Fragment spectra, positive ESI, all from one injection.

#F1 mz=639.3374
55.055 19 C4H7+
67.055 27 C5H7+
69.034 14 C4H5O+
79.055 27 C6H7+
81.034 100 C5H5O+
81.070 33 C6H9+
83.050 20 C5H7O+
83.086 20 C6H11+
85.029 21 C4H5O2+
91.055 32 C7H7+
93.070 19 C7H9+
95.050 28 C6H7O+
97.029 16 C5H5O2+
105.070 23 C8H9+
109.029 15 C6H5O2+
111.044 13 C6H7O2+
119.086 19 C9H11+
121.101 12 C9H13+
129.070 12 C10H9+
147.117 17 C11H15+
157.101 14 C12H13+
175.111 14 C12H15O+
193.122 47 C12H17O2+
211.133 62 C12H19O3+
267.159 17 C15H23O4+
477.284 13
495.295 14 C27H43O8+
639.337 43 precursor
Identity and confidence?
Tentative composition C33H51O12+. Collision energy 27.5.

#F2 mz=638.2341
120.081 16 C8H10N+
122.060 9 C7H8NO+
136.076 8 C8H10NO+
148.076 27 C9H10NO+
237.102 13 C15H13N2O+
249.102 10 C16H13N2O+
251.117 10 C16H15N2O+
253.097 8 C15H13N2O2+
261.102 6 C17H13N2O+
263.118 11 C17H15N2O+
265.097 14 C16H13N2O2+
267.113 10 C16H15N2O2+
279.112 18 C17H15N2O2+
283.108 9 C16H15N2O3+
289.097 14 C18H13N2O2+
291.113 9 C18H15N2O2+
295.108 7 C17H15N2O3+
311.102 10 C17H15N2O4+
327.134 8 C18H19N2O4+
335.102 17 C19H15N2O4+
339.134 60 C19H19N2O4+
354.121 8
355.129 19 C19H19N2O5+
367.129 41 C20H19N2O5+
530.192 13 C29H28N3O7+
562.218 45 C30H32N3O8+ loss of C2H4O3
574.182 17 C30H28N3O9+ loss of C2H8O2
606.208 100 C31H32N3O10+ loss of CH4O
What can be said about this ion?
Tentative composition C32H36N3O11+. Collision energy 27.5.

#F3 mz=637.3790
55.055 7 C4H7+
57.034 23 C3H5O+
57.071 36 C4H9+
61.029 69 C2H5O2+
67.055 11 C5H7+
69.034 28 C4H5O+
69.071 10 C5H9+
71.086 28 C5H11+
73.029 24 C3H5O2+
81.034 24 C5H5O+
81.070 17 C6H9+
83.086 11 C6H11+
85.029 75 C4H5O2+
85.102 12 C6H13+
91.039 39 C3H7O3+
95.086 23 C7H11+
97.029 66 C5H5O2+
99.045 8 C5H7O2+
103.039 9 C4H7O3+
109.029 11 C6H5O2+
109.101 11 C8H13+
127.039 28 C6H7O3+
145.050 18 C6H9O4+
183.065 10 C9H11O4+
201.075 7 C9H13O5+
239.237 21 C16H31O+
313.273 100 C19H37O3+
457.316 12 C25H45O7+
Annotation?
Tentative composition C31H57O13+. Collision energy 27.5.

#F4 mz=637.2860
55.019 2
69.071 2
70.066 3
84.081 1
86.097 1
140.071 3
148.076 3
168.066 3
199.086 3
213.102 1
215.118 1
225.102 4
226.087 1
227.082 1
227.117 2
243.112 1
255.113 14 C15H15N2O2+
269.129 4 C16H17N2O2+
297.123 5 C17H17N2O3+
315.133 100 C17H19N2O4+
316.138 3
Annotation?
Tentative composition C33H41N4O9+. Collision energy 27.5.

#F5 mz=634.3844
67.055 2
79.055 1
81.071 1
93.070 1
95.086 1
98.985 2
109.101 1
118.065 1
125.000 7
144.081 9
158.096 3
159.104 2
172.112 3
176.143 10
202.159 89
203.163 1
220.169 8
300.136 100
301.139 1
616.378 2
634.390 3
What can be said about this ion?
Formula candidates: C35H57NO7P+ (score 0.17, explains 90%); C33H58NNaO7P+ (score 0.13, explains 88%). By mass alone: 144.081 C10H10N+. Collision energy 27.5.

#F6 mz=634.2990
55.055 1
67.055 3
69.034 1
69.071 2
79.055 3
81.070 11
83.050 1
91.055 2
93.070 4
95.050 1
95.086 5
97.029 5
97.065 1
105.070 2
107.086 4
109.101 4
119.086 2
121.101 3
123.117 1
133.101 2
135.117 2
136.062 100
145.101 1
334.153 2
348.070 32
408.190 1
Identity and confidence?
By mass alone: 136.062 C5H6N5+, 81.070 C6H9+. Collision energy 27.5.

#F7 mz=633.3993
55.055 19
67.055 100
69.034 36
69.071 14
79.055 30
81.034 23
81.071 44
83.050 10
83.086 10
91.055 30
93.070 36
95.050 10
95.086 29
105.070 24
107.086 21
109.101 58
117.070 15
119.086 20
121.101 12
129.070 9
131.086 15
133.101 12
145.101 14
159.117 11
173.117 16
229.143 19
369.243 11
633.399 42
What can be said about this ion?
By mass alone: 173.117 C9H17O3+, 159.117 C12H15+, 145.101 C11H13+, 133.101 C10H13+, 131.086 C10H11+, 129.070 C10H9+, 121.101 C9H13+, 119.086 C9H11+, 117.070 C9H9+, 109.101 C8H13+, 107.086 C8H11+, 105.070 C8H9+, 95.086 C7H11+, 93.070 C7H9+, 91.055 C7H7+, 83.086 C6H11+. Collision energy 27.5.

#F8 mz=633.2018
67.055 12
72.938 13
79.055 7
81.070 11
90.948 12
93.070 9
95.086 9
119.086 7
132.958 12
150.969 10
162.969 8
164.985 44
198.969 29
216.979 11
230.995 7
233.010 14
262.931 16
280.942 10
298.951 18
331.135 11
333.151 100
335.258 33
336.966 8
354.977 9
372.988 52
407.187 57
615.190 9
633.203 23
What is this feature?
By mass alone: 119.086 C9H11+, 95.086 C7H11+, 93.070 C7H9+, 81.070 C6H9+. Collision energy 27.5.

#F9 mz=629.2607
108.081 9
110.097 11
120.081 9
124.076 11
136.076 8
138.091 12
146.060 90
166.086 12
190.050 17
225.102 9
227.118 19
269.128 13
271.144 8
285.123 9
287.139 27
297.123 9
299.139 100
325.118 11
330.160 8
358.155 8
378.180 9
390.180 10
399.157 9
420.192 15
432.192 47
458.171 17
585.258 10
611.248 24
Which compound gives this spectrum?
Formula candidates: C34H37N4O8+ (score 0.22, explains 91%). By mass alone: 166.086 C9H12NO2+, 138.091 C8H12NO+, 136.076 C8H10NO+, 124.076 C7H10NO+, 120.081 C8H10N+, 110.097 C7H12N+, 108.081 C7H10N+. Collision energy 27.5.

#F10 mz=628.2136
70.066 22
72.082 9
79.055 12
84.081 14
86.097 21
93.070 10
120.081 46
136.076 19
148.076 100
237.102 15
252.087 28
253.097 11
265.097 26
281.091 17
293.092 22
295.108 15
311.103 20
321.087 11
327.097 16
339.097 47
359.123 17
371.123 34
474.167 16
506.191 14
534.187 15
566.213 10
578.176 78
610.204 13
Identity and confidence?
Losses from the precursor: H2O to 610.204. By mass alone: 136.076 C8H10NO+, 120.081 C8H10N+, 93.070 C7H9+, 86.097 C5H12N+, 84.081 C5H10N+. Collision energy 27.5.

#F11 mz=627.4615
55.019 21 C3H3O+
55.055 41 C4H7+
67.055 97 C5H7+
69.071 35 C5H9+
79.055 72 C6H7+
81.071 100 C6H9+
83.086 21 C6H11+
91.055 63 C7H7+
93.070 77 C7H9+
95.086 62 C7H11+
97.065 24 C6H9O+
105.070 55 C8H9+
107.086 60 C8H11+
109.102 26 C8H13+
117.070 24 C9H9+
119.086 43 C9H11+
121.101 27 C9H13+
131.086 43 C10H11+
133.101 36 C10H13+
145.101 33 C11H13+
147.117 25 C11H15+
149.096 28 C10H13O+
159.117 21 C12H15+
275.200 70 C18H27O2+
335.259 38 C21H35O3+
349.238 25 C21H33O4+
609.451 66 C39H61O5+ loss of H2O
627.462 83 precursor
Best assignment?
Tentative composition C39H63O6+. Collision energy 27.5.

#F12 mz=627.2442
91.055 11 C7H7+
93.070 11 C7H9+
94.066 7 C6H8N+
96.081 11 C6H10N+
108.081 11 C7H10N+
110.097 20 C7H12N+
120.081 14 C8H10N+
121.065 16 C8H9O+
136.076 7 C8H10NO+
137.060 7 C8H9O2+
138.091 26 C8H12NO+
146.060 26 C9H8NO+
166.086 21 C9H12NO2+
177.055 7 C10H9O3+
190.049 16 C10H8NO3+
215.119 9 C13H15N2O+
241.097 7 C14H13N2O2+
243.113 27 C14H15N2O2+
285.123 53 C16H17N2O3+
296.115 15 C17H16N2O3+•
299.140 21 C17H19N2O3+
342.123 8
356.139 7
358.155 9 C22H20N3O2+
400.165 20 C24H22N3O3+
418.176 100 C24H24N3O4+
430.176 33 C25H24N3O4+
583.251 8
What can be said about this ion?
Tentative composition C34H35N4O8+. Collision energy 27.5.
Ranked candidates for C34H34N4O8 [M+H]+: NC(Cc1ccccc1)C(=O)OCN1C(=O)C2C3C=CC(C2C1=O)C1C2C(=O)N(COC(=O)C(N)Cc4ccccc4)C(=O)C2C31, p=0.20; other, p=0.80

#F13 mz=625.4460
55.055 43 C4H7+
67.055 82 C5H7+
69.071 30 C5H9+
79.055 62 C6H7+
81.070 82 C6H9+
83.086 19 C6H11+
91.055 56 C7H7+
93.070 57 C7H9+
95.086 55 C7H11+
105.070 57 C8H9+
107.086 32 C8H11+
109.102 39 C8H13+
117.070 25 C9H9+
119.086 44 C9H11+
121.101 23 C9H13+
129.070 25 C10H9+
131.085 33 C10H11+
133.101 28 C10H13+
143.086 26 C11H11+
145.101 32 C11H13+
147.116 19 C11H15+
157.101 25 C12H13+
159.117 26 C12H15+
169.101 18 C13H13+
171.117 20 C13H15+
513.355 22
607.435 60 C39H59O5+ loss of H2O
625.446 100 precursor
Which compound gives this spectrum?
Tentative composition C39H61O6+. Collision energy 27.5.

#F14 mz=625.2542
91.055 10 C7H7+
93.070 9 C7H9+
103.055 6 C8H7+
120.081 5 C8H10N+
121.065 37 C8H9O+
137.060 8 C8H9O2+
148.076 8 C9H10NO+
201.054 15 C12H9O3+
205.065 11 C15H9O+
222.068 6
233.060 12 C16H9O2+
237.090 9
250.063 11 C16H10O3+•
264.079 7
265.086 19 C17H13O3+
278.057 5
292.073 19 C18H12O4+•
293.080 20 C18H13O4+
307.096 37 C19H15O4+
308.068 17 C18H12O5+•
323.092 10 C19H15O5+
325.107 100 C19H17O5+
351.086 36 C20H15O6+
377.230 7
462.191 41 C27H28NO6+
537.242 31
581.227 23
607.210 9
What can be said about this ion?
[M+H]+ of C36H36N2O8; best candidate, uncertain: Grossamide or its isomer, COc1cc(C2Oc3c(OC)cc(C=CC(=O)NCCc4ccc(O)cc4)cc3C2C(=O)NCCc2ccc(O)cc2)ccc1O. Collision energy 27.5.
Ranked candidates for C36H36N2O8 [M+H]+: Grossamide or its isomer, COc1cc(C2Oc3c(OC)cc(C=CC(=O)NCCc4ccc(O)cc4)cc3C2C(=O)NCCc2ccc(O)cc2)ccc1O, p=0.52; COc1cc(C=C(C(=O)NCCc2ccc(O)cc2)C(=Cc2ccc(O)c(OC)c2)C(=O)NCCc2ccc(O)cc2)ccc1O, p=0.03; other, p=0.45

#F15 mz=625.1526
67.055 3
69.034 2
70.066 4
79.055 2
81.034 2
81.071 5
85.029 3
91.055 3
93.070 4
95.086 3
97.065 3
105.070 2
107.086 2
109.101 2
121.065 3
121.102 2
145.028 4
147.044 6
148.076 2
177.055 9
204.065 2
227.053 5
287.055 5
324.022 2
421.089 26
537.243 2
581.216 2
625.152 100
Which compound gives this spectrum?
By mass alone: 121.102 C9H13+, 121.065 C8H9O+, 109.101 C8H13+, 107.086 C8H11+, 105.070 C8H9+, 97.065 C6H9O+, 95.086 C7H11+, 93.070 C7H9+, 91.055 C7H7+, 79.055 C6H7+. Collision energy 27.5.

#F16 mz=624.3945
60.045 7 C2H6NO+
67.055 21 C5H7+
69.034 7 C4H5O+
70.066 9 C4H8N+
79.055 20 C6H7+
81.034 6 C5H5O+
81.070 19 C6H9+
91.055 9 C7H7+
93.070 28 C7H9+
94.066 17 C6H8N+
95.086 33 C7H11+
97.065 14 C6H9O+
105.070 16 C8H9+
107.086 7 C8H11+
109.101 7 C8H13+
110.097 13 C7H12N+
111.081 13 C7H11O+
121.102 6 C9H13+
122.097 38 C8H12N+
123.081 34 C8H11O+
128.107 31 C7H14NO+
140.107 100 C8H14NO+
141.091 16 C8H13O2+
158.118 9 C8H16NO2+
390.300 9
408.311 73
426.321 60 C24H44NO5+
444.332 7 C24H46NO6+
Annotation?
Tentative composition C30H58NO12+. Collision energy 27.5.

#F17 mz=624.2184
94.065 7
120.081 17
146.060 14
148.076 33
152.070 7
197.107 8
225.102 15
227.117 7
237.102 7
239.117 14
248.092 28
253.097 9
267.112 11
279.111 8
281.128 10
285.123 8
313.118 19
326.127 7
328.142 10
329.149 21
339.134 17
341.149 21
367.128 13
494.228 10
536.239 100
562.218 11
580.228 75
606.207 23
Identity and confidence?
Formula candidates: C31H34N3O11+ (score 0.53, explains 97%). If right, neutral C31H33N3O11, [M+H]+. Under C31H34N3O11+: fragment formulas: 606.207 C31H32N3O10+, 580.228 C30H34N3O9+, 562.218 C30H32N3O8+, 536.239 C29H34N3O7+, 494.228 C27H32N3O6+, 367.128 C20H19N2O5+, 341.149 C19H21N2O4+, 339.134 C19H19N2O4+, 329.149 C18H21N2O4+, 313.118 C17H17N2O4+, 285.123 C16H17N2O3+, 281.128 C17H17N2O2+, 267.112 C16H15N2O2+, 253.097 C15H13N2O2+, 248.092 C13H14NO4+, 239.117 C15H15N2O+, 237.102 C15H13N2O+, 227.117 C14H15N2O+, 225.102 C14H13N2O+, 197.107 C13H13N2+, 152.070 C8H10NO2+, 148.076 C9H10NO+, 146.060 C9H8NO+, 120.081 C8H10N+, 94.065 C6H8N+. Collision energy 27.5.

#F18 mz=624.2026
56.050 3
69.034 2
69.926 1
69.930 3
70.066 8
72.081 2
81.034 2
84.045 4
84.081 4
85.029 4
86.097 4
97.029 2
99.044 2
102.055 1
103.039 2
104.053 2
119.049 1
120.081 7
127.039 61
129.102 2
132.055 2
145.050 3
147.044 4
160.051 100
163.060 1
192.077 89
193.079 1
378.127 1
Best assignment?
Formula candidates: C27H34N3O14+ (score 0.31, explains 80%). By mass alone: 127.039 C6H7O3+, 120.081 C8H10N+. Collision energy 27.5.

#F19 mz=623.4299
55.055 19 C4H7+
57.034 20 C3H5O+
67.055 75 C5H7+
69.071 18 C5H9+
79.055 48 C6H7+
81.034 18 C5H5O+
81.071 47 C6H9+
91.055 53 C7H7+
93.070 45 C7H9+
95.050 62 C6H7O+
95.086 34 C7H11+
105.070 52 C8H9+
107.050 16 C7H7O+
107.086 24 C8H11+
109.065 40 C7H9O+
113.060 18 C6H9O2+
117.070 26 C9H9+
119.086 33 C9H11+
131.085 33 C10H11+
133.101 26 C10H13+
135.080 22 C9H11O+
145.101 22 C11H13+
157.101 19 C12H13+
159.117 17 C12H15+
273.185 26 C18H25O2+
291.195 35 C18H27O3+
605.419 20 C39H57O5+ loss of H2O
623.430 100 precursor
Annotation?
Tentative composition C39H59O6+. Collision energy 27.5.

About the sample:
Species named by the depositors: Vachellia farnesiana
Mass spectrometer: Q Exactive
Study: Reference metabolome of Vachellia farnesiana, several tissues, redundant spectra removed
